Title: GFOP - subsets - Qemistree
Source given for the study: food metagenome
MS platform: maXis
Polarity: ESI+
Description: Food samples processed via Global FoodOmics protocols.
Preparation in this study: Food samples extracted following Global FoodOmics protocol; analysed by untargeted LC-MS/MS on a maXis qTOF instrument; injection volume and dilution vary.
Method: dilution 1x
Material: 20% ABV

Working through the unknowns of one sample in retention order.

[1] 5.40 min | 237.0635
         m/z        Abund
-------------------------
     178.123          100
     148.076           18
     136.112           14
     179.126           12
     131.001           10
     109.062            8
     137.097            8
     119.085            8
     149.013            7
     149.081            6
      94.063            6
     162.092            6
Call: No formula scored well. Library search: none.

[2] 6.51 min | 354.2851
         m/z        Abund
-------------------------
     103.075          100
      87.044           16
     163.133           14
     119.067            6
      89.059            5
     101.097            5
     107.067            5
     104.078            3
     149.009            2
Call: Ion formula probably C17H40NO6+. Likely class: Organooxygen compounds.
Structure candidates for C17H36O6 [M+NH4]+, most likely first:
- CCCCOCCOCCOCOCCOCCOCCCC: 0.50
- none of these: 0.50
Peak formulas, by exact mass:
- 163.133 = C8H19O3+
- 103.075 = C5H11O2+
- 89.059 = C4H9O2+
- 87.044 = C4H7O2+

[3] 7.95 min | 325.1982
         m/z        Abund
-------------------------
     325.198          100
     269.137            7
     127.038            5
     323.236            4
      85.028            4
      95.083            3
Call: Ion formula probably C16H30NaO5+.
Structure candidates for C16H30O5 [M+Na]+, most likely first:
- 10-(2-butoxyethoxy)-10-oxodecanoic acid, CCCCOCCOC(=O)CCCCCCCCC(=O)O: 0.07
- dibutyl 2-butoxybutanedioate, CCCCOC(=O)CC(OCCCC)C(=O)OCCCC: 0.04
- none of these: 0.89
Peak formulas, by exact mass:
- 325.198 = precursor
- 127.038 = C6H7O3+
- 85.028 = C4H5O2+

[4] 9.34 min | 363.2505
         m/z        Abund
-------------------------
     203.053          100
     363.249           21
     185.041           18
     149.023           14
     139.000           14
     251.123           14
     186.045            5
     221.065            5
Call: Ion formula probably C20H36NaO4+. Much of the strong signal is not assigned to this ion.

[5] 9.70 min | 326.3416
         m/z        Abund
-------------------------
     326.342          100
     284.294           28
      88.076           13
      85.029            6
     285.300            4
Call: Ion formula probably C21H44NO+.
Peak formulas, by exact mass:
- 326.342 = precursor
- 284.294 = C18H38NO+

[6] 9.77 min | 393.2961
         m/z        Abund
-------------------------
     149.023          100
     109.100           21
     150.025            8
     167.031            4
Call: Likely formula C22H42O4 ([M+Na]+, ion C22H42NaO4+).

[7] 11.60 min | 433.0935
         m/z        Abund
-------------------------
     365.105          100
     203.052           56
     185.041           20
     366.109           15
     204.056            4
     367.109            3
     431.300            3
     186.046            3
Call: Tentative formulas, best first: C21H21O8S+ (89% of fragment height). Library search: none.

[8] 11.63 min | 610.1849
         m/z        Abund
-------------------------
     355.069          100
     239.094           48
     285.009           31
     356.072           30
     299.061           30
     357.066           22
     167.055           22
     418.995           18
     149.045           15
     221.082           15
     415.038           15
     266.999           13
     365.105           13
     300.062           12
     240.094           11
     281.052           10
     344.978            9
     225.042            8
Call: Reads as siloxane background ion.

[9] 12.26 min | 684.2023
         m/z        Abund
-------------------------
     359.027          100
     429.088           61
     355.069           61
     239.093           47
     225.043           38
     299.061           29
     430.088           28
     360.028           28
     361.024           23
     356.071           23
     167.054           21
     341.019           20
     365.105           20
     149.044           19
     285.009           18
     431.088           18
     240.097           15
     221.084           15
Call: Reads as siloxane background ion.

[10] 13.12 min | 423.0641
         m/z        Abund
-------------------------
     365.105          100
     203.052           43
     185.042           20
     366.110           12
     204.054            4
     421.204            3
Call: Tentative formulas, best first: C14H21ClNaO11+ (82% of fragment height). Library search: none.
